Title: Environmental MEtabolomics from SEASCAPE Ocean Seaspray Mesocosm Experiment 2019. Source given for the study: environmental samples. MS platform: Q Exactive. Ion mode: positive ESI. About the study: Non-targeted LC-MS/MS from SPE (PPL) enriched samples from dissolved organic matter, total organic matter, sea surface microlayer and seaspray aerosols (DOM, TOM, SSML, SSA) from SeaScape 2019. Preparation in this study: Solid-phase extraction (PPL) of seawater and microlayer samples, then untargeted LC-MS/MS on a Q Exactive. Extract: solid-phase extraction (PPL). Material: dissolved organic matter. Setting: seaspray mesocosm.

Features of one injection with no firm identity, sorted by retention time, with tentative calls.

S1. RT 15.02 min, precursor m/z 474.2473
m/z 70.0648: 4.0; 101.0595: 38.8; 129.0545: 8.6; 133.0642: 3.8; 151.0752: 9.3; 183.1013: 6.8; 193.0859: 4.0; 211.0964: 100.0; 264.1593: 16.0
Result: Formula candidates: C26H36NO7+ 0.31. By mass alone: 151.0752 C9H11O2+, 129.0545 C6H9O3+, 101.0595 C5H9O2+.

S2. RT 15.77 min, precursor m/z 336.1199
m/z 276.1362: 1.3; 308.0882: 5.2 [C16H15NNaO4+ (loss of C2H4)]; 336.1193: 100.0 [precursor]
Result: [M+Na]+ of C18H19NO4, probably Coumarin 314, CCOC(=O)c1cc2cc3c4c(c2oc1=O)CCCN4CCC3. This ion alone may not settle the call.

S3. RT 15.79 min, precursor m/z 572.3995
m/z 73.0644: 7.8 [C4H9O+]; 87.0435: 3.7; 89.0592: 7.8 [C4H9O2+]; 123.1165: 15.2 [C9H15+]; 131.0701: 12.1 [C6H11O3+]; 133.0860: 4.6 [C6H13O3+]; 185.1532: 100.0 [C11H21O2+]
Result: Tentatively CCCCCCCCC(=O)OCCOCCOCCOCCOCCOCCOCCOCCOCCO (C27H54O11, [M+NH4]+). Likely class: Fatty Acyls.
Ranked candidates for C27H54O11 [M+NH4]+: CCCCCCCCC(=O)OCCOCCOCCOCCOCCOCCOCCOCCOCCO 0.61; something else 0.39

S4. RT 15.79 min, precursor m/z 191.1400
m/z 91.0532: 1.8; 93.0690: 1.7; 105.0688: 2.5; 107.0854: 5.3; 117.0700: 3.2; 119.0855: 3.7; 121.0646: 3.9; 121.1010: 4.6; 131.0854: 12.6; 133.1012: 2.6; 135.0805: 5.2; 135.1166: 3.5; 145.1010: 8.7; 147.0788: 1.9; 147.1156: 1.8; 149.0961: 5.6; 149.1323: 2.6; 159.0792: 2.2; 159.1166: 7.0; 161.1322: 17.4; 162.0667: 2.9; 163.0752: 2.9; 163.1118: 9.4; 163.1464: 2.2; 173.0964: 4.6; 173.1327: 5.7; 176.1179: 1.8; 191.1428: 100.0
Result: By mass alone: 149.1323 C11H17+, 145.1010 C11H13+, 135.1166 C10H15+, 133.1012 C10H13+, 131.0854 C10H11+, 121.1010 C9H13+, 119.0855 C9H11+, 117.0700 C9H9+.

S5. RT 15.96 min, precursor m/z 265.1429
m/z 107.0491: 30.1 [C7H7O+]; 109.0645: 15.2 [C7H9O+]; 121.0645: 38.9 [C8H9O+]; 122.0712: 100.0; 123.0794: 62.9 [C8H11O+]; 145.1009: 21.0 [C11H13+]; 163.1122: 30.0 [C11H15O+]; 177.1274: 15.6 [C12H17O+ (loss of C3H4O3)]; 187.1117: 20.0 [C13H15O+ (loss of C2H6O3)]; 187.1482: 19.9 [C14H19+ (loss of CH2O4)]; 191.1068: 51.7 [C12H15O2+ (loss of C3H6O2)]; 191.1424: 14.8 [C13H19O+ (loss of C2H2O3)]; 195.0803: 15.5 [C14H11O+ (loss of CH10O3)]; 205.0858: 19.7 [C12H13O3+ (loss of C3H8O)]; 205.1223: 52.0 [C13H17O2+ (loss of C2H4O2)]; 205.1588: 21.9; 207.0650: 18.0 [C11H11O4+ (loss of C4H10)]; 209.0967: 15.2; 209.1324: 18.7; 220.0910: 35.3; 223.1120: 34.3; 223.1486: 20.5; 233.1538: 30.6; 237.0908: 17.7; 237.1245: 24.8; 247.1114: 21.4; 247.1329: 18.8 [C15H19O3+ (loss of H2O)]; 247.1695: 16.2
Result: Composition C15H21O4+; not identified further.

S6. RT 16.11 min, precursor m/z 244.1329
m/z 124.0392: 7.9 [C6H6NO2+]; 166.0862: 80.1 [C9H12NO2+ (loss of C6H6)]; 184.0967: 53.3; 244.1333: 100.0 [precursor]
Result: C15H18NO2+; most likely C15H17NO2 as [M+H]+. No structure assigned.

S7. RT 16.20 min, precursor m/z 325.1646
m/z 115.0752: 40.0 [C6H11O2+]; 143.0704: 10.1 [C7H11O3+]; 149.0960: 9.6 [C10H13O+]; 177.0906: 9.4 [C11H13O2+]; 205.1222: 11.3 [C13H17O2+]; 209.0803: 11.9 [C11H13O4+]; 227.0913: 82.3 [C11H15O5+ (loss of C6H10O)]; 229.1227: 3.3; 233.1165: 5.8 [C14H17O3+ (loss of C3H8O3)]; 265.1432: 100.0 [C15H21O4+ (loss of C2H4O2)]; 293.1379: 35.1 [C16H21O5+ (loss of CH4O)]
Result: C17H25O6+; most likely C17H24O6 as [M+H]+. No structure assigned.

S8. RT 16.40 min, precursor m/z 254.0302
m/z 167.9937: 5.2 [C7H6NS2+ (loss of C4H6O2)]; 194.0092: 100.0 [C9H8NS2+ (loss of C2H4O2)]; 222.0041: 52.6 [C10H8NOS2+ (loss of CH4O)]; 254.0334: 13.5
Result: Tentatively methyl 2-(1,3-benzothiazol-2-ylsulfanyl)propanoate, COC(=O)C(C)Sc1nc2ccccc2s1 (C11H11NO2S2, [M+H]+). Likely class: Benzothiazoles.
Ranked candidates for C11H11NO2S2 [M+H]+: methyl 2-(1,3-benzothiazol-2-ylsulfanyl)propanoate, COC(=O)C(C)Sc1nc2ccccc2s1 0.50; something else 0.50

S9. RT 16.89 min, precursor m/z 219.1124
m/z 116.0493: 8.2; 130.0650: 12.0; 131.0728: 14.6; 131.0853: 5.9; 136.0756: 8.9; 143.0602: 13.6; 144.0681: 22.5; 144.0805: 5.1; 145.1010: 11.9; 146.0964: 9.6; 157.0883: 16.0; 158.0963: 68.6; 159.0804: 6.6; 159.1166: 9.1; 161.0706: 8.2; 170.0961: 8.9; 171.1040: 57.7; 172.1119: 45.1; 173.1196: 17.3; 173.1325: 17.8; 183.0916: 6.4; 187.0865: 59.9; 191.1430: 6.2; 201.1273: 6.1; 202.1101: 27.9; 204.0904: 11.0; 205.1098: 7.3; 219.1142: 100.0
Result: Formula candidates: C12H15N2O2+ 0.85. If right, neutral C12H14N2O2, [M+H]+. Assuming C12H15N2O2+: assigned ions: 187.0865 C11H11N2O+, 183.0916 C12H11N2+, 161.0706 C9H9N2O+, 159.0804 C11H11O+, 158.0963 C11H12N+, 146.0964 C10H12N+, 145.1010 C11H13+, 144.0805 C10H10N+, 143.0602 C9H7N2+, 136.0756 C8H10NO+, 131.0853 C10H11+, 130.0650 C9H8N+, 116.0493 C8H6N+. Mass differences fit CH4O to 187.0865.

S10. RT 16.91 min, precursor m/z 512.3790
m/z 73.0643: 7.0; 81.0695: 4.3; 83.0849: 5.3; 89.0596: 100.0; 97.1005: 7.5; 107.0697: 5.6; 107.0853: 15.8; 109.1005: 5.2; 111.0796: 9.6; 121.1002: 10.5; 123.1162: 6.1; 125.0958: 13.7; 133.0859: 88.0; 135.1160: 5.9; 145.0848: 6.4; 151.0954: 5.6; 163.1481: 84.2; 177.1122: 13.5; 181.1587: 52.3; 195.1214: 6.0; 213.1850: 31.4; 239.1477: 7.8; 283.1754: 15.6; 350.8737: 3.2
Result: Formula candidates: C25H54NO9+ 0.69. If right, neutral C25H50O9, [M+NH4]+. Assuming C25H54NO9+: assigned ions: 283.1754 C12H27O7+, 239.1477 C10H23O6+, 213.1850 C13H25O2+, 181.1587 C12H21O+, 177.1122 C8H17O4+, 163.1481 C12H19+, 151.0954 C6H15O4+, 145.0848 C7H13O3+, 135.1160 C10H15+, 133.0859 C6H13O3+, 125.0958 C8H13O+, 123.1162 C9H15+, 121.1002 C9H13+, 111.0796 C7H11O+, 109.1005 C8H13+, 107.0853 C8H11+, 107.0697 C4H11O3+, 97.1005 C7H13+, 89.0596 C4H9O2+, 83.0849 C6H11+, 81.0695 C6H9+, 73.0643 C4H9O+.

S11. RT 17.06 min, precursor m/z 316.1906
m/z 242.1540: 100.0 [C16H20NO+ (loss of C3H6O2)]; 246.0301: 3.1; 284.1645: 56.9 [C18H22NO2+ (loss of CH4O)]; 316.1927: 12.8 [precursor]
Result: Best ion formula, uncertain: C19H26NO3+.

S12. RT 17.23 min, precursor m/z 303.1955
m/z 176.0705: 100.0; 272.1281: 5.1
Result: Composition C19H27O3+; not identified further. A better scan would help confirm this. Some main peaks are unassigned, so the spectrum may be mixed.

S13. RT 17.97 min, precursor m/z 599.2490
m/z 477.2258: 3.2; 479.2476: 4.6; 505.2229: 100.0 [C31H29N4O3+ (loss of C2H6O4)]; 506.2266: 11.8; 507.2002: 35.2 [C30H27N4O4+ (loss of C3H8O3)]; 508.2068: 3.7; 511.2697: 7.8 [C31H35N4O3+ (loss of C2O4)]; 525.2484: 4.7 [C31H33N4O4+ (loss of C2H2O3)]; 537.2490: 58.5 [C32H33N4O4+ (loss of CH2O3)]; 538.2506: 7.2; 555.2592: 27.1 [C32H35N4O5+ (loss of CO2)]; 563.2275: 7.9 [C33H31N4O5+ (loss of 2 H2O)]; 581.2391: 19.0 [C33H33N4O6+ (loss of H2O)]; 599.2443: 15.1 [precursor]
Result: C33H35N4O7+; most likely C33H34N4O7 as [M+H]+. No structure assigned. Likely class: Tetrapyrroles and derivatives.

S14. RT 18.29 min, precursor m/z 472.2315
m/z 81.0697: 12.2 [C6H9+]; 95.0853: 15.2 [C7H11+]; 109.1010: 11.5 [C8H13+]; 121.1011: 7.8 [C9H13+]; 123.1169: 12.9 [C9H15+]; 135.1168: 6.0 [C10H15+]; 137.1326: 25.0 [C10H17+]; 149.1325: 5.5 [C11H17+]; 191.1798: 11.3 [C14H23+]; 208.0242: 7.6 [C9H6NO5+]; 220.0244: 8.2 [C10H6NO5+]; 222.0397: 27.6 [C10H8NO5+]; 236.0195: 12.7 [C10H6NO6+]; 248.0200: 5.1; 268.0453: 100.0 [C11H10NO7+]; 280.0456: 21.3 [C12H10NO7+]; 304.0797: 5.1; 316.0828: 8.3; 336.1082: 11.4 [C16H18NO7+]; 348.1075: 22.1 [C17H18NO7+]; 358.1280: 9.9 [C19H20NO6+]; 376.1890: 5.8 [C24H26NO3+ (loss of C2H8O4)]; 378.2082: 6.9; 390.1550: 19.1 [C20H24NO7+ (loss of C6H10)]; 394.2039: 5.9; 440.2068: 11.8 [C25H30NO6+ (loss of CH4O)]; 454.2221: 6.2 [C26H32NO6+ (loss of H2O)]; 472.2333: 57.2 [precursor]
Result: C26H34NO7+; most likely C26H33NO7 as [M+H]+. No structure assigned.

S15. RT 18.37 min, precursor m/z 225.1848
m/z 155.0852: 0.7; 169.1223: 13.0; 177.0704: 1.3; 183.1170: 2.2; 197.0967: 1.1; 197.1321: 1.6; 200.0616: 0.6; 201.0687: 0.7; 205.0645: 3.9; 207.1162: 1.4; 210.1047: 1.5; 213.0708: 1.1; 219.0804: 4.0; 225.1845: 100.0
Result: Best ion formula, uncertain: C14H25O2+.

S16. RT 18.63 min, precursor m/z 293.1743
m/z 109.1005: 22.7 [C8H13+]; 121.1004: 23.4 [C9H13+]; 135.0795: 21.1 [C9H11O+]; 145.1006: 35.0 [C11H13+]; 147.0802: 28.8 [C10H11O+]; 149.0236: 43.5 [C8H5O3+]; 157.1001: 22.0 [C12H13+]; 159.1169: 63.2 [C12H15+]; 169.1011: 25.4; 173.0955: 23.5 [C12H13O+]; 173.1323: 27.6 [C13H17+]; 183.1161: 55.1 [C14H15+]; 187.1108: 58.7 [C13H15O+]; 201.1275: 81.4 [C14H17O+ (loss of C3H8O3)]; 215.1428: 100.0 [C15H19O+ (loss of C2H6O3)]; 215.1805: 20.6; 219.1371: 34.7 [C14H19O2+ (loss of C3H6O2)]; 229.1204: 41.1; 233.0950: 22.1; 233.1507: 37.6; 251.0473: 29.2; 251.1059: 28.2; 251.1442: 43.6; 261.1479: 44.3 [C16H21O3+ (loss of CH4O)]; 261.1837: 26.6; 265.1210: 25.8; 265.1576: 30.1; 275.1430: 38.4
Result: C17H25O4+; most likely C17H24O4 as [M+H]+. No structure assigned.
Ranked candidates for C17H24O4 [M+H]+: C=C1CCC=C(CO)C(=O)CC2C1CC2(C)COC(C)=O 0.29; something else 0.71

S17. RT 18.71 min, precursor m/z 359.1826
m/z 93.0692: 1.0; 107.0848: 1.0; 121.1007: 0.9; 149.0952: 0.8; 177.0527: 1.0 [C8H10NaO3+]; 213.1265: 0.9; 219.0631: 4.1 [C10H12NaO4+]; 225.1271: 0.9; 243.1368: 1.1 [C16H19O2+]; 251.0891: 14.8 [C11H16NaO5+]; 271.1688: 0.8; 285.1463: 25.9 [C16H22NaO3+ (loss of C3H6O2)]; 317.1523: 0.9; 327.1577: 0.8; 359.1822: 100.0 [precursor]
Result: Best ion formula, uncertain: C19H28NaO5+.

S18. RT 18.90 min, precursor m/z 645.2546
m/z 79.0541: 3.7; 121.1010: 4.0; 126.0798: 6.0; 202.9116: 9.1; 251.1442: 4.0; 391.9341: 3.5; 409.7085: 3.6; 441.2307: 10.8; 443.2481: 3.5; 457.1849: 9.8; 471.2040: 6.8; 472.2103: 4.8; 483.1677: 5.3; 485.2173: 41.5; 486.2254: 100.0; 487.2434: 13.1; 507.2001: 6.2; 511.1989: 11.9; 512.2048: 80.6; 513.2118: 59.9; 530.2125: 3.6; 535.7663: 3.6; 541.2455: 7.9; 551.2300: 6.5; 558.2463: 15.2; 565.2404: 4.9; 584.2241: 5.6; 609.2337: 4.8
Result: Formula candidates: C34H37N4O9+ 0.11. Mass differences fit C5H8O4 to 513.2118.

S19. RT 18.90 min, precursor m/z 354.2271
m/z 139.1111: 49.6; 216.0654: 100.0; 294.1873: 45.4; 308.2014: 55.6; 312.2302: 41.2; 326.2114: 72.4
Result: Best ion formula, uncertain: C19H32NO5+. A better scan would help confirm this.
